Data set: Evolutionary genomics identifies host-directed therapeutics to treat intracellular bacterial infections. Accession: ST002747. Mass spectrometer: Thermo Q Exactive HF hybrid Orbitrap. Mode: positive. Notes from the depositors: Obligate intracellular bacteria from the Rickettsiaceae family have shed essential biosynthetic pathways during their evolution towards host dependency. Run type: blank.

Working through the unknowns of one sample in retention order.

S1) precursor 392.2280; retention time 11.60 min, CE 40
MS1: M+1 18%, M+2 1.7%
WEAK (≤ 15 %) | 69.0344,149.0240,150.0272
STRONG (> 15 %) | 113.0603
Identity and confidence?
[M+NH4]+ of C18H30O8; best candidate, uncertain: C=C(C)C(=O)OCCOCCOCCOCCOCCOC(=O)C(=C)C.
Annotated peaks: 69.0344: C4H5O+; 113.0603: C6H9O2+; 149.0240: C8H5O3+
Possible structures for C18H30O8 [M+NH4]+ (probability): 0.68 C=C(C)C(=O)OCCOCCOCCOCCOCCOC(=O)C(=C)C; 0.32 something else

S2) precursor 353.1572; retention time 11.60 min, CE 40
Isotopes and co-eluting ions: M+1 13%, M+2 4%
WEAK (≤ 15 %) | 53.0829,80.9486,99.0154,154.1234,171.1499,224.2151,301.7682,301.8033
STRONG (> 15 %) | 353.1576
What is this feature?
Composition C16H26NaO7+; not identified further. Another ion of the same compound would help confirm this.

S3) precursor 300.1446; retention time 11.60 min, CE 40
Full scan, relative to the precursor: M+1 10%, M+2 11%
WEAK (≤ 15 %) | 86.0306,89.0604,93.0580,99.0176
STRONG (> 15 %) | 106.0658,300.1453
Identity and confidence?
Small ions: 106.0658 C7H8N+, 89.0604 C4H9O2+. Ranked ion formulas (unconfirmed): C14H22NO6+ 0.49. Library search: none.

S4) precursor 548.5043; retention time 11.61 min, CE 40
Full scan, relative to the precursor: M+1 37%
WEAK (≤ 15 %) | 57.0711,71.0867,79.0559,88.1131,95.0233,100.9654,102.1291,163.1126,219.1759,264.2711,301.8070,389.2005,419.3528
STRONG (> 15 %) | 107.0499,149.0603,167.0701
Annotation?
Likely Irganox 1076, CCCCCCCCCCCCCCCCCCOC(=O)CCc1cc(C(C)(C)C)c(O)c(C(C)(C)C)c1 or a close isomer (C35H62O3, [M+NH4]+). Likely class: Fatty Acyls.
Annotated peaks: 57.0711: C4H9+; 71.0867: C5H11+; 107.0499: C7H7O+; 149.0603: C9H9O2+; 163.1126: C11H15O+; 264.2711: C18H34N+
Possible structures for C35H62O3 [M+NH4]+ (probability): 0.78 Irganox 1076, CCCCCCCCCCCCCCCCCCOC(=O)CCc1cc(C(C)(C)C)c(O)c(C(C)(C)C)c1; 0.22 something else

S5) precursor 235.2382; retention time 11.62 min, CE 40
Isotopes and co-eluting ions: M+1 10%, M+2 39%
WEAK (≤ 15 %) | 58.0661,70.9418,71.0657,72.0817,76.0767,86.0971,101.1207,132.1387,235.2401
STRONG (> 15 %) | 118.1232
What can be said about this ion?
Possibly a dimer of the ion at 118.1232. Small ions: 132.1387 C7H18NO+, 118.1232 C6H16NO+. Formula: undetermined. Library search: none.

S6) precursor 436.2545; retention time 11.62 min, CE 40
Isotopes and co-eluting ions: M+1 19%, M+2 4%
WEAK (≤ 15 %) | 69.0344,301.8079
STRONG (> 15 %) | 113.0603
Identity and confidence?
[M+NH4]+ of C20H34O9; best candidate, uncertain: C=C(C)C(=O)OCCOCCOCCOCCOCCOCCOC(=O)C(=C)C.
Annotated peaks: 69.0344: C4H5O+; 113.0603: C6H9O2+
Possible structures for C20H34O9 [M+NH4]+ (probability): 0.68 C=C(C)C(=O)OCCOCCOCCOCCOCCOCCOC(=O)C(=C)C; 0.32 something else

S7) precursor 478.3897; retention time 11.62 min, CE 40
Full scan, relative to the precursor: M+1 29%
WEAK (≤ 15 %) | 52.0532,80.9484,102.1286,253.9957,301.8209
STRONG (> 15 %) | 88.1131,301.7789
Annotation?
Tentative composition C29H52NO4+. Likely class: Steroids and steroid derivatives.
Annotated peaks: 88.1131: C5H14N+; 102.1286: C6H16N+

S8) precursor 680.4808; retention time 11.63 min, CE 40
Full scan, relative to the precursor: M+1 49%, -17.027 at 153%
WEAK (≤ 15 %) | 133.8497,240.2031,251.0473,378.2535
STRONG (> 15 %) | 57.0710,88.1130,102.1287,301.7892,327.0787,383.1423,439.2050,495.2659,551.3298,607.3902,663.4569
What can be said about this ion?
Tentative composition C42H67NO4P+.
Annotated peaks: 57.0710: C4H9+; 383.1423: C22H24O4P+; 439.2050: C26H32O4P+; 663.4569: C42H64O4P+

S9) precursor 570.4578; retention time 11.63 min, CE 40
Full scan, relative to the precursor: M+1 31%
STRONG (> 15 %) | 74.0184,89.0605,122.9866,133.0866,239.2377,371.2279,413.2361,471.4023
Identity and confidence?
C29H64NO9+; most likely C29H60O9 as [M+NH4]+. No structure assigned. A better scan would help confirm this.
Annotated peaks: 89.0605: C4H9O2+; 133.0866: C6H13O3+; 239.2377: C16H31O+
Possible structures for C29H60O9 [M+NH4]+ (probability): 0.24 CCCCCCCCCCCCCOCCOCCOCCOCCOCCOCCOCCOCCO; 0.07 CCCCCCCCCCCC(C)OCCOCCOCCOCCOCCOCCOCCOCCO; 0.05 CC(C)CCCCCCCCCCOCCOCCOCCOCCOCCOCCOCCOCCO; 0.64 something else

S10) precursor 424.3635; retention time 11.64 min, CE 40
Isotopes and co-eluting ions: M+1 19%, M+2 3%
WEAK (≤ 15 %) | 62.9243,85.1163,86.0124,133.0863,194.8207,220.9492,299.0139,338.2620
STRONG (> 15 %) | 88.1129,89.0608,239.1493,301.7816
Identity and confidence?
Composition C22H50NO6+; not identified further. Likely class: Organooxygen compounds. A better scan would help confirm this.

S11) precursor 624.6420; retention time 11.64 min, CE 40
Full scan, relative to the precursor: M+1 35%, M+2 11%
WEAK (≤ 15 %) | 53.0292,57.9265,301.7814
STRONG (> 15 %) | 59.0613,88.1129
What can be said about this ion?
Small ions: 88.1129 C5H14N+, 59.0613 C2H7N2+. Formula: undetermined. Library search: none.

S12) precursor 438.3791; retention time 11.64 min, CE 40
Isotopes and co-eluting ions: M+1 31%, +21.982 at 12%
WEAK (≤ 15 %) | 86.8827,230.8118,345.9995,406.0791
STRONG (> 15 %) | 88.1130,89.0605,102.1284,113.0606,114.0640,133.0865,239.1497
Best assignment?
Tentative composition C23H52NO6+. Likely class: Organooxygen compounds.
Annotated peaks: 113.0606: C6H9O2+; 239.1497: C10H23O6+

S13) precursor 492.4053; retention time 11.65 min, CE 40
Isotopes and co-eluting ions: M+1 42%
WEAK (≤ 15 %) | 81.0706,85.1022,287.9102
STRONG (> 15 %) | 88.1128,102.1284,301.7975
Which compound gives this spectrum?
Tentative composition C30H54NO4+.
Annotated peaks: 81.0706: C6H9+; 85.1022: C6H13+

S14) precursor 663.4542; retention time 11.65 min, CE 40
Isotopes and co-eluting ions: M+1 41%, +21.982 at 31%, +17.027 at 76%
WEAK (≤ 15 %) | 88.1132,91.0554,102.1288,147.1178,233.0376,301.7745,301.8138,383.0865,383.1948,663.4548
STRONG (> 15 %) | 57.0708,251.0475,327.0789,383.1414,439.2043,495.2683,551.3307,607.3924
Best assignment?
Small ions: 147.1178 C11H15+, 102.1288 C6H16N+, 91.0554 C7H7+, 88.1132 C5H14N+. Formula: undetermined. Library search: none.

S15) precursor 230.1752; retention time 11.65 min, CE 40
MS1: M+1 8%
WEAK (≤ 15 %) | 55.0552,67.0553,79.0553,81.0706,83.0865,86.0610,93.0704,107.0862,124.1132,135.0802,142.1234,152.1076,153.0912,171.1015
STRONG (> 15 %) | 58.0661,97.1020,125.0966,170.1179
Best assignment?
C12H24NO3+; most likely C12H23NO3 as [M+H]+. No structure assigned. Likely class: Fatty Acyls.
Annotated peaks: 55.0552: C4H7+; 58.0661: C3H8N+; 67.0553: C5H7+; 79.0553: C6H7+; 83.0865: C6H11+; 86.0610: C4H8NO+; 97.1020: C7H13+; 107.0862: C8H11+; 124.1132: C8H14N+; 125.0966: C8H13O+; 142.1234: C8H16NO+; 152.1076: C9H14NO+; 153.0912: C9H13O2+; 170.1179: C9H16NO2+

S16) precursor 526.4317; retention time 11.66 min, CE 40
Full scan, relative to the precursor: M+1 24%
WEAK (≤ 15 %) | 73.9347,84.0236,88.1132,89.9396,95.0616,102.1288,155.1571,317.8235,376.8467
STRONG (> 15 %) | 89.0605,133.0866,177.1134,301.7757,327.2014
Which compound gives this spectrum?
C27H60NO8+; most likely C27H56O8 as [M+NH4]+. No structure assigned. A better scan would help confirm this.
Possible structures for C27H56O8 [M+NH4]+ (probability): 0.21 CCCCCCCCCCCCCOCCOCCOCCOCCOCCOCCOCCO; 0.05 CCCCCCCCCCCC(C)OCCOCCOCCOCCOCCOCCOCCO (in silico); 0.74 something else

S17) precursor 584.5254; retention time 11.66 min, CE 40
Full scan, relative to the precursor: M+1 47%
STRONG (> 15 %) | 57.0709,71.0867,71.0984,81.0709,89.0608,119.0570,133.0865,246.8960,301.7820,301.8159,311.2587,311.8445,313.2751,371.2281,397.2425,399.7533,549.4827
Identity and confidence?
C35H70NO5+; most likely C35H66O5 as [M+NH4]+. No structure assigned.

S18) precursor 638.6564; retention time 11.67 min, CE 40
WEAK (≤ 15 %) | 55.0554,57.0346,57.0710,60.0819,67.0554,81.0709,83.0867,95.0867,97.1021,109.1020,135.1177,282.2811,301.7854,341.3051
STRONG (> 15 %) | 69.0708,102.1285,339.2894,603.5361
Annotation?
Small ions: 109.1020 C8H13+, 102.1285 C6H16N+, 97.1021 C7H13+, 95.0867 C7H11+, 81.0709 C6H9+, 69.0708 C5H9+. Ranked ion formulas (unconfirmed): C40H84N3O2+ 0.24. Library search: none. The spectrum may be mixed.

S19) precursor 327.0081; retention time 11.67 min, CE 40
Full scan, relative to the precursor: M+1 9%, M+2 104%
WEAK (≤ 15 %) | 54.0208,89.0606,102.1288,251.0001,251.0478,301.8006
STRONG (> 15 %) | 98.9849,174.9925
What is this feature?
Tentative composition C9H19Cl3O4P+.

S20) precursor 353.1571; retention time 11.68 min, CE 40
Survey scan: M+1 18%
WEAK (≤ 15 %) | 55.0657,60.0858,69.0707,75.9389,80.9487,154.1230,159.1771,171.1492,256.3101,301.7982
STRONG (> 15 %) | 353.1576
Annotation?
Composition C16H26NaO7+; not identified further. Another ion of the same compound would help confirm this.

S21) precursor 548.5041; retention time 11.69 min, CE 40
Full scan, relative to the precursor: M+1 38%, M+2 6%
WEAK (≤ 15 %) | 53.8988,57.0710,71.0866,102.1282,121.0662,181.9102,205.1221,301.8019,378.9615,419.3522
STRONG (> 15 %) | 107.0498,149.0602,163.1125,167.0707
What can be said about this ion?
Likely Irganox 1076, CCCCCCCCCCCCCCCCCCOC(=O)CCc1cc(C(C)(C)C)c(O)c(C(C)(C)C)c1 or a close isomer (C35H62O3, [M+NH4]+).
Annotated peaks: 57.0710: C4H9+; 107.0498: C7H7O+; 121.0662: C8H9O+; 149.0602: C9H9O2+; 163.1125: C11H15O+; 167.0707: C9H11O3+
Possible structures for C35H62O3 [M+NH4]+ (probability): 0.81 Irganox 1076, CCCCCCCCCCCCCCCCCCOC(=O)CCc1cc(C(C)(C)C)c(O)c(C(C)(C)C)c1; 0.19 something else

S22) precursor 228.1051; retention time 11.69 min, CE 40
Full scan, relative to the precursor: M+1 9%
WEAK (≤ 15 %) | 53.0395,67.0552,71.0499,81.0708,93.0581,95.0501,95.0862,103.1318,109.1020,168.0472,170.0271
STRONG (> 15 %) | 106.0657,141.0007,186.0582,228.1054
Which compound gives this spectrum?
Reads as metal adduct ion.

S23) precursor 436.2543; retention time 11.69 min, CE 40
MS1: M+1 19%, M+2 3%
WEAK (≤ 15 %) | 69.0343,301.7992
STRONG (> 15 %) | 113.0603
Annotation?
[M+NH4]+ of C20H34O9; a weak lead is C=C(C)C(=O)OCCOCCOCCOCCOCCOCCOC(=O)C(=C)C or something close to it. Likely class: Carboxylic acids and derivatives.
Annotated peaks: 69.0343: C4H5O+; 113.0603: C6H9O2+
Possible structures for C20H34O9 [M+NH4]+ (probability): 0.30 C=C(C)C(=O)OCCOCCOCCOCCOCCOCCOC(=O)C(=C)C; 0.70 something else

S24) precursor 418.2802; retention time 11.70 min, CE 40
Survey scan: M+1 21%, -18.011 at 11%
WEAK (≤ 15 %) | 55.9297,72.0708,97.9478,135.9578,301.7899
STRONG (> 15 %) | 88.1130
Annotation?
Tentative composition C21H40NO7+. A better scan would help confirm this.
Annotated peaks: 88.1130: C5H14N+

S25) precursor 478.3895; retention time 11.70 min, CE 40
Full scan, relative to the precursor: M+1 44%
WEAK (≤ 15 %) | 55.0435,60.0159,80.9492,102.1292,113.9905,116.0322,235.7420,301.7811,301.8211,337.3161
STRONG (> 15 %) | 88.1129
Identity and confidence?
Tentative composition C29H52NO4+. Likely class: Steroids and steroid derivatives.
Annotated peaks: 88.1129: C5H14N+; 102.1292: C6H16N+
